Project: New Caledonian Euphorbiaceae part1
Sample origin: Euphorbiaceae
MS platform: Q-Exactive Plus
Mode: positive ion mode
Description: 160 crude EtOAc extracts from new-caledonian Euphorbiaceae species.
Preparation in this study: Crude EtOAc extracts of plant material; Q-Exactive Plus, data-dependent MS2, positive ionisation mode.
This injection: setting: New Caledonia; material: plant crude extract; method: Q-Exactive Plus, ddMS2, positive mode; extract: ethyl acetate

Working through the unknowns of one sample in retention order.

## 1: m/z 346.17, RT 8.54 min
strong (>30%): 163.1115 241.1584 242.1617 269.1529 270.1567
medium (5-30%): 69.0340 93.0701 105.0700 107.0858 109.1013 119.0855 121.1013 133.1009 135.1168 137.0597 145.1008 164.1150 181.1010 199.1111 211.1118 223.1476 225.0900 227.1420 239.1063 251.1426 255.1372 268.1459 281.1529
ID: By mass alone: 163.1115 C11H15O+, 119.0855 C9H11+, 109.1013 C8H13+, 107.0858 C8H11+, 105.0700 C8H9+, 93.0701 C7H9+, 69.0340 C4H5O+.

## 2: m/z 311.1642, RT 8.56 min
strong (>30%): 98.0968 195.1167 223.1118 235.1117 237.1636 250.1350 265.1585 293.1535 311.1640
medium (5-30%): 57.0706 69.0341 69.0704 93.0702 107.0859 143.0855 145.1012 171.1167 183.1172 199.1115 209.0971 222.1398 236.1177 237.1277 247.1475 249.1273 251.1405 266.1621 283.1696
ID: By mass alone: 171.1167 C13H15+, 143.0855 C11H11+, 107.0859 C8H11+, 98.0968 C6H12N+, 93.0702 C7H9+, 69.0704 C5H9+, 69.0341 C4H5O+.

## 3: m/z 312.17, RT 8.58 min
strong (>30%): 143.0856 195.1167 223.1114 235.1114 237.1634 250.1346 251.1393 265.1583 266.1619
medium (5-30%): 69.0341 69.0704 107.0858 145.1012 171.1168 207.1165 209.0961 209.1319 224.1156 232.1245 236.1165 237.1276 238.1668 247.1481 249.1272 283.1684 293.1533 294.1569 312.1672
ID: By mass alone: 171.1168 C13H15+, 143.0856 C11H11+, 107.0858 C8H11+, 69.0704 C5H9+, 69.0341 C4H5O+.

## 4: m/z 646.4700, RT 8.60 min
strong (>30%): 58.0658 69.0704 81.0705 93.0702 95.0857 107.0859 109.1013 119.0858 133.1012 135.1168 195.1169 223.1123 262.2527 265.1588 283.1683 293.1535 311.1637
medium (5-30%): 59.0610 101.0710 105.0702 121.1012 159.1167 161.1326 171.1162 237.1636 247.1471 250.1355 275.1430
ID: By mass alone: 119.0858 C9H11+, 109.1013 C8H13+, 107.0859 C8H11+, 105.0702 C8H9+, 95.0857 C7H11+, 93.0702 C7H9+, 81.0705 C6H9+, 69.0704 C5H9+.

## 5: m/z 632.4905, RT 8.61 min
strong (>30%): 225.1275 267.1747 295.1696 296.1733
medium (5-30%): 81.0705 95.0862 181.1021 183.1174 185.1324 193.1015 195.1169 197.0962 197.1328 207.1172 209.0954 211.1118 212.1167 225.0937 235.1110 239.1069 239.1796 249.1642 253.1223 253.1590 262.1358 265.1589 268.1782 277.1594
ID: By mass alone: 95.0862 C7H11+, 81.0705 C6H9+.

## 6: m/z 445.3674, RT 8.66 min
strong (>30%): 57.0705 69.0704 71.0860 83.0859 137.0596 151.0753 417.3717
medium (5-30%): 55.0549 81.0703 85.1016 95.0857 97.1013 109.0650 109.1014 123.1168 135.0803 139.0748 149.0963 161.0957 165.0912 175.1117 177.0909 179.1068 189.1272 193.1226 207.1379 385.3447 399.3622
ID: By mass alone: 109.0650 C7H9O+, 97.1013 C7H13+, 95.0857 C7H11+, 85.1016 C6H13+, 83.0859 C6H11+, 81.0703 C6H9+, 71.0860 C5H11+, 69.0704 C5H9+.

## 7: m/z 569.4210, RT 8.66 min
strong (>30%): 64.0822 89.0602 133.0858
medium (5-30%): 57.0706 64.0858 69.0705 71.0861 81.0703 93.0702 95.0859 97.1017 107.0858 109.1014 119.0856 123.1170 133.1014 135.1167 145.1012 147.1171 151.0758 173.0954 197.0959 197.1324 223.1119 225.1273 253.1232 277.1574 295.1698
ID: By mass alone: 151.0758 C9H11O2+, 119.0856 C9H11+, 109.1014 C8H13+, 107.0858 C8H11+, 95.0859 C7H11+, 93.0702 C7H9+, 89.0602 C4H9O2+, 81.0703 C6H9+. Possible markers: 89.0602 (polyethylene glycol unit).

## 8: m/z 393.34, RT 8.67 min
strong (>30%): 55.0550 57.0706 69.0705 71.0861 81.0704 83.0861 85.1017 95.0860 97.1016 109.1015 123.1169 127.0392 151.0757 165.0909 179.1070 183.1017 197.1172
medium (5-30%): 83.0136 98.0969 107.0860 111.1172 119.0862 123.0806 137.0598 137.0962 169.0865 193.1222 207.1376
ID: By mass alone: 127.0392 C6H7O3+, 109.1015 C8H13+, 97.1016 C7H13+, 95.0860 C7H11+, 83.0861 C6H11+, 81.0704 C6H9+, 71.0861 C5H11+, 69.0705 C5H9+.

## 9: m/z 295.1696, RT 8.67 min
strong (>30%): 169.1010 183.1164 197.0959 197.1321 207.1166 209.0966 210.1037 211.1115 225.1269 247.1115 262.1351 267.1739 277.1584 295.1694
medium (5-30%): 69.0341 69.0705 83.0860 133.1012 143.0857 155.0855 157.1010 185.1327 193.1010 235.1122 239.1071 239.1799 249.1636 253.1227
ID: By mass alone: 169.1010 C13H13+, 157.1010 C12H13+, 155.0855 C12H11+, 143.0857 C11H11+, 83.0860 C6H11+, 69.0705 C5H9+, 69.0341 C4H5O+.

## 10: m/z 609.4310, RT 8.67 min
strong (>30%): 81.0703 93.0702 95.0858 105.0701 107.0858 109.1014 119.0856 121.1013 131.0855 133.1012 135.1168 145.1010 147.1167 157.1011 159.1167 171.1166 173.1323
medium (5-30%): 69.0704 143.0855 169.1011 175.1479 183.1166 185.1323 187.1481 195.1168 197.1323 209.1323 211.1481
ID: By mass alone: 159.1167 C12H15+, 157.1011 C12H13+, 119.0856 C9H11+, 109.1014 C8H13+, 107.0858 C8H11+, 105.0701 C8H9+, 93.0702 C7H9+, 81.0703 C6H9+.

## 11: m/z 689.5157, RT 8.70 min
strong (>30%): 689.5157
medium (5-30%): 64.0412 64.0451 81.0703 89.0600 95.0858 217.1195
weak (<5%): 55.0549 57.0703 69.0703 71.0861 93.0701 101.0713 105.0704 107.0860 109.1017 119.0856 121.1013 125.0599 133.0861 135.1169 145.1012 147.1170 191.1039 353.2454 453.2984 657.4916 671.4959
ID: By mass alone: 125.0599 C7H9O2+, 119.0856 C9H11+, 109.1017 C8H13+, 107.0860 C8H11+, 95.0858 C7H11+, 93.0701 C7H9+, 89.0600 C4H9O2+, 81.0703 C6H9+. Possible markers: 89.0600 (polyethylene glycol unit).

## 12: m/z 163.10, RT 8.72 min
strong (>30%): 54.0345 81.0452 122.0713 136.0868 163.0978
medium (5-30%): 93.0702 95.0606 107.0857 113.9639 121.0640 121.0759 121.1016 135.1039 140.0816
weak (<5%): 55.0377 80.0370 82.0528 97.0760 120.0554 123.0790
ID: By mass alone: 107.0857 C8H11+, 95.0606 C5H7N2+, 93.0702 C7H9+, 81.0452 C4H5N2+.

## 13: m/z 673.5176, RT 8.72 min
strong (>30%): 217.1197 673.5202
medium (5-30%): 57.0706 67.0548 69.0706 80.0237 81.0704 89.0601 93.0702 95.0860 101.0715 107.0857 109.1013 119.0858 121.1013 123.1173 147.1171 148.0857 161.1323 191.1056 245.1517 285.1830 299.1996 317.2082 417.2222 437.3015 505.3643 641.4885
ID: By mass alone: 147.1171 C11H15+, 119.0858 C9H11+, 109.1013 C8H13+, 107.0857 C8H11+, 95.0860 C7H11+, 93.0702 C7H9+, 89.0601 C4H9O2+, 81.0704 C6H9+. Possible markers: 89.0601 (polyethylene glycol unit).

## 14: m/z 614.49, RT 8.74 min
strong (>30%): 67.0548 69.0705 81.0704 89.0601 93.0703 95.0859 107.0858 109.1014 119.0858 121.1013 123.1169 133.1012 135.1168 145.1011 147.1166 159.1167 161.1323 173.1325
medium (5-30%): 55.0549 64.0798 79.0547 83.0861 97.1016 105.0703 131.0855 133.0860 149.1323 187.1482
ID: By mass alone: 147.1166 C11H15+, 109.1014 C8H13+, 107.0858 C8H11+, 95.0859 C7H11+, 93.0703 C7H9+, 89.0601 C4H9O2+, 81.0704 C6H9+, 67.0548 C5H7+. Possible markers: 89.0601 (polyethylene glycol unit).

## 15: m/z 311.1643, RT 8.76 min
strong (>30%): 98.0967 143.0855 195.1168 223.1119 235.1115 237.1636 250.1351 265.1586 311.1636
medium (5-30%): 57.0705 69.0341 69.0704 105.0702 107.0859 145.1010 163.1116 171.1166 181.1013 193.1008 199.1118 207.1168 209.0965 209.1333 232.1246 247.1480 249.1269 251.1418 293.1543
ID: By mass alone: 171.1166 C13H15+, 163.1116 C11H15O+, 143.0855 C11H11+, 107.0859 C8H11+, 105.0702 C8H9+, 98.0967 C6H12N+, 69.0704 C5H9+, 69.0341 C4H5O+.

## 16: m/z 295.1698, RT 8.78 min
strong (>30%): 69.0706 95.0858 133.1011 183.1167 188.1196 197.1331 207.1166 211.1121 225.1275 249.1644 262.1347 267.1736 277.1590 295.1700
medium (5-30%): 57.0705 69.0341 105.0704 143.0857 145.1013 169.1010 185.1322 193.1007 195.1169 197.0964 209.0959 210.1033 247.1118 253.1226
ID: By mass alone: 169.1010 C13H13+, 143.0857 C11H11+, 105.0704 C8H9+, 95.0858 C7H11+, 69.0341 C4H5O+.

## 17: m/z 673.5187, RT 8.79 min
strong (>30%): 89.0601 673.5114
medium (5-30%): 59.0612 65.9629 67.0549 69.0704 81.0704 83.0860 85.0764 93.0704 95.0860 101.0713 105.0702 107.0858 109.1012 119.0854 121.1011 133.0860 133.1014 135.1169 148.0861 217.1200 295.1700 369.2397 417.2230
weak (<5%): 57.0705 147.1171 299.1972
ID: By mass alone: 119.0854 C9H11+, 109.1012 C8H13+, 107.0858 C8H11+, 101.0713 C4H9N2O+, 95.0860 C7H11+, 93.0704 C7H9+, 89.0601 C4H9O2+, 81.0704 C6H9+. Possible markers: 89.0601 (polyethylene glycol unit).

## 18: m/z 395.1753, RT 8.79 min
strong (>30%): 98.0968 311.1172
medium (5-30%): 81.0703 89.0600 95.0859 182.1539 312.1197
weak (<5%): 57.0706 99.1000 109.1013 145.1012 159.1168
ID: By mass alone: 98.0968 C6H12N+, 95.0859 C7H11+, 89.0600 C4H9O2+, 81.0703 C6H9+.

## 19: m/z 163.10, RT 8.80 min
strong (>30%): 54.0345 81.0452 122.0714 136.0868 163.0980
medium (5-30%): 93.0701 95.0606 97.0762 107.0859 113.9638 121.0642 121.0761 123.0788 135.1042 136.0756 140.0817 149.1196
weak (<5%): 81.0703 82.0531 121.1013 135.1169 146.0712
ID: By mass alone: 136.0756 C8H10NO+, 107.0859 C8H11+, 95.0606 C5H7N2+, 93.0701 C7H9+, 81.0452 C4H5N2+.
